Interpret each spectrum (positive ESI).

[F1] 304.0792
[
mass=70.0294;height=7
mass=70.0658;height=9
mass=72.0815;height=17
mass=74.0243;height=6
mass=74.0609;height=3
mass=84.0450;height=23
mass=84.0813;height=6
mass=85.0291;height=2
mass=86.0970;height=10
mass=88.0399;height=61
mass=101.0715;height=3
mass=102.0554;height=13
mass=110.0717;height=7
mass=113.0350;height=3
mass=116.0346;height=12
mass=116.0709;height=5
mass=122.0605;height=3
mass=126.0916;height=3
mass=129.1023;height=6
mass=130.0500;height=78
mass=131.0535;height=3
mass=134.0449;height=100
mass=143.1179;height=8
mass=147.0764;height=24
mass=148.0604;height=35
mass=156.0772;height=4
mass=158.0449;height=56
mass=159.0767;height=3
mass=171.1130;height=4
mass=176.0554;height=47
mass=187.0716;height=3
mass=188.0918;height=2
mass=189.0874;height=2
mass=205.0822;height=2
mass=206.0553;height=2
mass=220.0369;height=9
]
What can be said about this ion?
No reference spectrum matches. Candidate ion formulas, none certain: C10H19KNO7+ 0.22. Fragments with one fitting formula: 147.0764 C5H11N2O3+, 143.1179 C7H15N2O+, 130.0500 C5H8NO3+, 129.1023 C6H13N2O+, 116.0709 C5H10NO2+, 116.0346 C4H6NO3+, 110.0717 C5H8N3+, 102.0554 C4H8NO2+, 88.0399 C3H6NO2+, 86.0970 C5H12N+, 84.0813 C5H10N+, 84.0450 C4H6NO+, 70.0658 C4H8N+. Commonly read as 84.0450 (glutamate or glutamine fragment), though other structures fit. RT 19 s.

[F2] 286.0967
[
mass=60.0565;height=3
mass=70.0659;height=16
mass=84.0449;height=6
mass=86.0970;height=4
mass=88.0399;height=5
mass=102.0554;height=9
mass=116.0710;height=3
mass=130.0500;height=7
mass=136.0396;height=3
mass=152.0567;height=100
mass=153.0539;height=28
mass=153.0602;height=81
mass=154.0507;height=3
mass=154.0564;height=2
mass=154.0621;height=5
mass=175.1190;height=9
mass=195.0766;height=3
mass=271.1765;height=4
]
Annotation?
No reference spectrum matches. Formula: undetermined. Fragments with one fitting formula: 130.0500 C5H8NO3+, 102.0554 C4H8NO2+, 84.0449 C4H6NO+. RT 21 s.

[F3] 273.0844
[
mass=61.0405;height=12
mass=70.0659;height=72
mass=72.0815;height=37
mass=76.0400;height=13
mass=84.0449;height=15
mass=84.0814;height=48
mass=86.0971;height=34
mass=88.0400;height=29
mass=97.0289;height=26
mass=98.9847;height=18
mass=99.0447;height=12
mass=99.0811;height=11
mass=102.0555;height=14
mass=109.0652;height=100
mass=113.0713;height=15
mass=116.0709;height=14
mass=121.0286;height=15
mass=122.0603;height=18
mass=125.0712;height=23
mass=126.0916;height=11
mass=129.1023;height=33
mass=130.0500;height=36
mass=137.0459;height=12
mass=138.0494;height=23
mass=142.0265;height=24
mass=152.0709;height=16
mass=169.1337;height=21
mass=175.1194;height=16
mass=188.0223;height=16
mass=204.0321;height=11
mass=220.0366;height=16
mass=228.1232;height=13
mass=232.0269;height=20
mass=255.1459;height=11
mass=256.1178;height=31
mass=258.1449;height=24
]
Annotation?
Tentative composition C10H9N8O2+. The call may need more than this one scan. RT 21 s.

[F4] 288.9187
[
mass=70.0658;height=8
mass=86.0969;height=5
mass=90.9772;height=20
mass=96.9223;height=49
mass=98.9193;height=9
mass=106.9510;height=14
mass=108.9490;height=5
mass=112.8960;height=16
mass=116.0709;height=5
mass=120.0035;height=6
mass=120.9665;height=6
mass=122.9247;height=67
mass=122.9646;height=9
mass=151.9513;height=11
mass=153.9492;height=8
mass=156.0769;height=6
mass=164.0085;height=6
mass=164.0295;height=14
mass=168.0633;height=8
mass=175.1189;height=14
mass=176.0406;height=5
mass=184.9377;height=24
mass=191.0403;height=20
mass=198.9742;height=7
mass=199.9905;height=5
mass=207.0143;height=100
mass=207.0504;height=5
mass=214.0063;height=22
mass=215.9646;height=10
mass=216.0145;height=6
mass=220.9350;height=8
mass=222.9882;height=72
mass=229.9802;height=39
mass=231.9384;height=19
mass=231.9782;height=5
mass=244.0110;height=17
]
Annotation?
Likely inorganic or metal-containing ion. RT 14 s.

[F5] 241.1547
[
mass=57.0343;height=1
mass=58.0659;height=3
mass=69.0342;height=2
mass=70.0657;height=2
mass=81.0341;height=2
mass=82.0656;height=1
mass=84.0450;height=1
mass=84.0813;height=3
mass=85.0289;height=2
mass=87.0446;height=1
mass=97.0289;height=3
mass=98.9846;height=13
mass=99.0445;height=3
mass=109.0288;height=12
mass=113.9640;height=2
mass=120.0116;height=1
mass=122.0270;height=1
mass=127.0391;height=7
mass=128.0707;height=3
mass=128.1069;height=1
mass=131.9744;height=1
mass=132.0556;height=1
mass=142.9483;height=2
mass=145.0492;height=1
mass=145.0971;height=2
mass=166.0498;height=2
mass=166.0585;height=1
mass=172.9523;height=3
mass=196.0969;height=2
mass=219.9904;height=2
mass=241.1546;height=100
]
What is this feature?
Tentative composition C12H21N2O3+. Another ion of the same compound would help confirm this. RT 25 s.
Assigned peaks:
  241.1546 = C12H21N2O3+ (precursor)
  196.0969 = C10H14NO3+
  145.0971 = C6H13N2O2+
  128.1069 = C7H14NO+
  128.0707 = C6H10NO2+
  127.0391 = C6H7O3+
  109.0288 = C6H5O2+
  99.0445 = C5H7O2+
  97.0289 = C5H5O2+
  87.0446 = C4H7O2+
  85.0289 = C4H5O2+
  84.0813 = C5H10N+
  84.0450 = C4H6NO+
  82.0656 = C5H8N+
  81.0341 = C5H5O+
  70.0657 = C4H8N+
  69.0342 = C4H5O+
  58.0659 = C3H8N+
  57.0343 = C3H5O+

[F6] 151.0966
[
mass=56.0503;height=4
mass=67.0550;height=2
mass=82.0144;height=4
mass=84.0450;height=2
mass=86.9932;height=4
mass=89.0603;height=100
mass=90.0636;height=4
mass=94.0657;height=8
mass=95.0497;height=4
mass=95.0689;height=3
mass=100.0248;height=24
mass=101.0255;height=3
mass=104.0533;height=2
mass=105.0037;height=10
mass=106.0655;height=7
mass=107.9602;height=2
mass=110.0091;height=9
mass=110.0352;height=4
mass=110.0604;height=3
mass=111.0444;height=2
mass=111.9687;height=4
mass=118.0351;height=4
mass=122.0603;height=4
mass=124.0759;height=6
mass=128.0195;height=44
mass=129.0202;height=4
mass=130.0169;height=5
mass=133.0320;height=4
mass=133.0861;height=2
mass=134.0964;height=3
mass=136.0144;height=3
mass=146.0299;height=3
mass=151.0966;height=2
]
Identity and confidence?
Likely Triethylene glycol, OCCOCCOCCO (C6H14O4, [M+H]+). Likely class: Organooxygen compounds. RT 24 s.
Possible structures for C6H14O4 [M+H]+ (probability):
  Triethylene glycol, OCCOCCOCCO, p=0.77
  none of these, p=0.23
Assigned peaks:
  151.0966 = C6H15O4+ (precursor)
  89.0603 = C4H9O2+

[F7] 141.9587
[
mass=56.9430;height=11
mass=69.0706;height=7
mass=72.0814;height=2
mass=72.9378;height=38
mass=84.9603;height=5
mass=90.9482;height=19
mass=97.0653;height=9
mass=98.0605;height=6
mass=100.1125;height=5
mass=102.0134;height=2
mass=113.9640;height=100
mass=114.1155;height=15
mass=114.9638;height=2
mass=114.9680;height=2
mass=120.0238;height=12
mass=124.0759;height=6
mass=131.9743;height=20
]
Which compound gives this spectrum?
Likely inorganic or metal-containing ion. RT 25 s.

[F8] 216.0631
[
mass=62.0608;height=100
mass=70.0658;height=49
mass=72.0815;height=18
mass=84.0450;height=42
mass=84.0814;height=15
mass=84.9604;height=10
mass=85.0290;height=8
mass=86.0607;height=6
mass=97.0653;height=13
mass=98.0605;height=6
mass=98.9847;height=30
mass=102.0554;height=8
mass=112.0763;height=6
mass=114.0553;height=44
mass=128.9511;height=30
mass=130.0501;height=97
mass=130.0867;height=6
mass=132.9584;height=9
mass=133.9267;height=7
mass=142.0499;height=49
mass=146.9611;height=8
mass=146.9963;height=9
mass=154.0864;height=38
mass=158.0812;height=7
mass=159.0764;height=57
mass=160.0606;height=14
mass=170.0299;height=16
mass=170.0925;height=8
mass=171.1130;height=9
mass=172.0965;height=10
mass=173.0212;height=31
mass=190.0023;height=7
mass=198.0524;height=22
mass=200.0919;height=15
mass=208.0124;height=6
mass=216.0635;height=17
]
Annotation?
Likely glycerol-3-phosphoethanolamine, NCCOP(=O)(O)OCC(O)CO (C5H14NO6P, [M+H]+). RT 16 s.
Possible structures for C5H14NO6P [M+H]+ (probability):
  glycerol-3-phosphoethanolamine, NCCOP(=O)(O)OCC(O)CO, p=0.88
  none of these, p=0.12
Assigned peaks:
  216.0635 = C5H15NO6P+ (precursor)
  198.0524 = C5H13NO5P+
  173.0212 = C3H10O6P+
  130.0501 = C5H8NO3+
  114.0553 = C5H8NO2+
  102.0554 = C4H8NO2+
  98.9847 = H4O4P+
  98.0605 = C5H8NO+
  86.0607 = C4H8NO+
  85.0290 = C4H5O2+
  84.0814 = C5H10N+
  84.0450 = C4H6NO+
  72.0815 = C4H10N+
  70.0658 = C4H8N+
  62.0608 = C2H8NO+

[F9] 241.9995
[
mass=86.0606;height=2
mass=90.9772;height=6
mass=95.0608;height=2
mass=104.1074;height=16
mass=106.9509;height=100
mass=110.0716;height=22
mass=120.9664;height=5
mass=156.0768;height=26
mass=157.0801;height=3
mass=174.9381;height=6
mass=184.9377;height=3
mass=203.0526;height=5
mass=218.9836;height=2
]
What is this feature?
Likely inorganic or metal-containing ion. A better scan would help confirm this. RT 13 s.

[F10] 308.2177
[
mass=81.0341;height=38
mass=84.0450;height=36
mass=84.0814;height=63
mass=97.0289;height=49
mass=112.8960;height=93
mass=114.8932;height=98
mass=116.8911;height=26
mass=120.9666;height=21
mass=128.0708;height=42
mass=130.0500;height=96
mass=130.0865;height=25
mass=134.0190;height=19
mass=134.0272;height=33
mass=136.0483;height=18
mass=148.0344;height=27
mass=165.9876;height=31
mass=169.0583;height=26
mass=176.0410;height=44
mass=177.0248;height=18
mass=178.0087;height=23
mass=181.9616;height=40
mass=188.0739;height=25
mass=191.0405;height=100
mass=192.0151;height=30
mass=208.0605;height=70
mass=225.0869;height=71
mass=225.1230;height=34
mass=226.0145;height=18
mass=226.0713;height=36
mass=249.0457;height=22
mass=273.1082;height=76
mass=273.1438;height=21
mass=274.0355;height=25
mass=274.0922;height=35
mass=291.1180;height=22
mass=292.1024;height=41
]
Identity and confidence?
Tentative composition C13H30N3O5+. The call may need more than this one scan. Much of the strong signal is not assigned to this ion. RT 14 s.

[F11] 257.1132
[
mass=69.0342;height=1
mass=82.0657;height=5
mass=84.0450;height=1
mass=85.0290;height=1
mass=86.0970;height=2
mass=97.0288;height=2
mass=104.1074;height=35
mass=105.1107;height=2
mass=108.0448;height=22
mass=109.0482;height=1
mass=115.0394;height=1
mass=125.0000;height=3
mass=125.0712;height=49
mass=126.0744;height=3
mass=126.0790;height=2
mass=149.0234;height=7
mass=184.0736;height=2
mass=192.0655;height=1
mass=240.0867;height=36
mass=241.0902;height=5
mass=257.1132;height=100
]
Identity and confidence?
[M+H]+ of C11H16N2O5; best candidate, uncertain: 1-(beta-Ribofuranosyl)-1,4-dihydronicotinamide, NC(=O)C1=CN(C2OC(CO)C(O)C2O)C=CC1. Likely class: Organooxygen compounds. RT 23 s.
Possible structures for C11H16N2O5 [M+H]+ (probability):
  1-(beta-Ribofuranosyl)-1,4-dihydronicotinamide, NC(=O)C1=CN(C2OC(CO)C(O)C2O)C=CC1, p=0.53
  O=C(NC1OC(CO)C(O)C1O)C1=CN=CCC1, p=0.04
  none of these, p=0.43
Assigned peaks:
  257.1132 = C11H17N2O5+ (precursor)
  240.0867 = C11H14NO5+
  149.0234 = C8H5O3+
  125.0712 = C6H9N2O+
  108.0448 = C6H6NO+
  104.1074 = C5H14NO+
  97.0288 = C5H5O2+
  86.0970 = C5H12N+
  82.0657 = C5H8N+

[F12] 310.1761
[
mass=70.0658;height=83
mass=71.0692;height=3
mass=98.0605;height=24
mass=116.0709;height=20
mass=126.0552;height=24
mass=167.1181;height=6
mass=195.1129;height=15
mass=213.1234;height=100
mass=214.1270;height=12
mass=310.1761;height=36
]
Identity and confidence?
[M+H]+ of C15H23N3O4; probably Pro-Pro-Pro, O=C(O)C1CCCN1C(=O)C1CCCN1C(=O)C1CCCN1 or a near isomer. Likely class: Polypeptides. RT 23 s.
Possible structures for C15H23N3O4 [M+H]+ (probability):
  Pro-Pro-Pro, O=C(O)C1CCCN1C(=O)C1CCCN1C(=O)C1CCCN1, p=0.79
  none of these, p=0.21
Assigned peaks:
  310.1761 = C15H24N3O4+ (precursor)
  213.1234 = C10H17N2O3+
  195.1129 = C10H15N2O2+
  167.1181 = C9H15N2O+
  126.0552 = C6H8NO2+
  116.0709 = C5H10NO2+
  98.0605 = C5H8NO+
  70.0658 = C4H8N+

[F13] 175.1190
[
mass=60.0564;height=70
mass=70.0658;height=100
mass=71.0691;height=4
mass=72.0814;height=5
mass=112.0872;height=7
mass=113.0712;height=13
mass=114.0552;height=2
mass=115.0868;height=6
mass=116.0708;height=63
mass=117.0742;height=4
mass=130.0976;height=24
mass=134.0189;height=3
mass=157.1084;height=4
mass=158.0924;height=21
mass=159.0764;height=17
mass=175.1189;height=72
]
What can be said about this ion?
[M+H]+ of C6H14N4O2; best candidate, uncertain: Arginine, NC(N)=NCCCC(N)C(=O)O. Likely class: Carboxylic acids and derivatives. RT 14 s.
Possible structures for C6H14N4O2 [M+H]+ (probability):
  Arginine, NC(N)=NCCCC(N)C(=O)O, p=0.69
  none of these, p=0.31
Assigned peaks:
  175.1189 = C6H15N4O2+ (precursor)
  158.0924 = C6H12N3O2+
  157.1084 = C6H13N4O+
  130.0976 = C5H12N3O+
  116.0708 = C5H10NO2+
  115.0868 = C5H11N2O+
  113.0712 = C5H9N2O+
  112.0872 = C5H10N3+
  72.0814 = C4H10N+
  70.0658 = C4H8N+

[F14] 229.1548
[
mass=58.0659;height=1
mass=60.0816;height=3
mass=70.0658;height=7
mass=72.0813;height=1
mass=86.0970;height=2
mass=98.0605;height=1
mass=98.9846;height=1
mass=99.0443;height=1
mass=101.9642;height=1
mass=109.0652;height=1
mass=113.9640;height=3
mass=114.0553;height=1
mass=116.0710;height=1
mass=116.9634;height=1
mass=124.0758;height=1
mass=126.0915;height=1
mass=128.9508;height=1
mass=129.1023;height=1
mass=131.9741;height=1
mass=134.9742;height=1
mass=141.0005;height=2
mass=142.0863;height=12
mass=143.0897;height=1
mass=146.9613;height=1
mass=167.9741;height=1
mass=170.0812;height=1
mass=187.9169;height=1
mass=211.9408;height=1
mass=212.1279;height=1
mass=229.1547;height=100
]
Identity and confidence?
[M]+ of C11H21N2O3; best candidate, uncertain: Tmap, CC(C(=O)N1CCCC1C(=O)[O-])[N+](C)(C)C. Likely class: Carboxylic acids and derivatives. RT 23 s.
Possible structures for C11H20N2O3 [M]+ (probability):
  Tmap, CC(C(=O)N1CCCC1C(=O)[O-])[N+](C)(C)C, p=0.66
  none of these, p=0.34
Assigned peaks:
  229.1547 = C11H21N2O3+ (precursor)
  212.1279 = C11H18NO3+
  170.0812 = C8H12NO3+
  142.0863 = C7H12NO2+
  129.1023 = C6H13N2O+
  126.0915 = C7H12NO+
  124.0758 = C7H10NO+
  116.0710 = C5H10NO2+
  114.0553 = C5H8NO2+
  109.0652 = C7H9O+
  99.0443 = C5H7O2+
  98.0605 = C5H8NO+
  86.0970 = C5H12N+
  72.0813 = C4H10N+
  70.0658 = C4H8N+
  60.0816 = C3H10N+
  58.0659 = C3H8N+

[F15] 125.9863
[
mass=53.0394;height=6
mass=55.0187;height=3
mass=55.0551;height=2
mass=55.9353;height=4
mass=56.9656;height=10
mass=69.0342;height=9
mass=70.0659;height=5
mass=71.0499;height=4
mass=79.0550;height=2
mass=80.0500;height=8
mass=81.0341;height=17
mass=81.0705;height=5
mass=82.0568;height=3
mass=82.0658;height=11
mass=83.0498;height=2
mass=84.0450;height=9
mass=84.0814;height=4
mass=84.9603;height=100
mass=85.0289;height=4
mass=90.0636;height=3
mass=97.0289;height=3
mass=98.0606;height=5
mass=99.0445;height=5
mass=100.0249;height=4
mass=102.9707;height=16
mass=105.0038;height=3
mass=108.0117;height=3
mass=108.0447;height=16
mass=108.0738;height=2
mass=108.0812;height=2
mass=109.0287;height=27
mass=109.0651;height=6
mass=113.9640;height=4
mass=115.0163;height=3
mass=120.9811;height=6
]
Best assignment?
Likely calcium adduct ion: CaC3H4NO2+. RT 19 s.

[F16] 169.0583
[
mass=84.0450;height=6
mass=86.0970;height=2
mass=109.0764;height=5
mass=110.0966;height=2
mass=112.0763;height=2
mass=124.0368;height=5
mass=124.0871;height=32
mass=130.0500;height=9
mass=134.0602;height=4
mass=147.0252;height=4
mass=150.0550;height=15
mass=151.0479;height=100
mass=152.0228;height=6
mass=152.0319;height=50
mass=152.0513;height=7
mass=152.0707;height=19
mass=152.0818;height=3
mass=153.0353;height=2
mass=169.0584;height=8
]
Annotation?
[M+Na]+ of C5H10N2O3; best candidate, uncertain: Glutamine, NC(=O)CCC(N)C(=O)O. RT 15 s.
Possible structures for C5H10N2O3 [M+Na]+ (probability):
  Glutamine, NC(=O)CCC(N)C(=O)O, p=0.58
  none of these, p=0.42
Assigned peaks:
  169.0584 = C5H10N2NaO3+ (precursor)
  152.0319 = C5H7NNaO3+
  151.0479 = C5H8N2NaO2+
  130.0500 = C5H8NO3+
  124.0368 = C4H7NNaO2+
  84.0450 = C4H6NO+

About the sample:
Sample origin: Homo sapiens
MS platform: Q Exactive
Study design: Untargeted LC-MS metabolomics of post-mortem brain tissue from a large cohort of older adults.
Material: brain tissue
Study: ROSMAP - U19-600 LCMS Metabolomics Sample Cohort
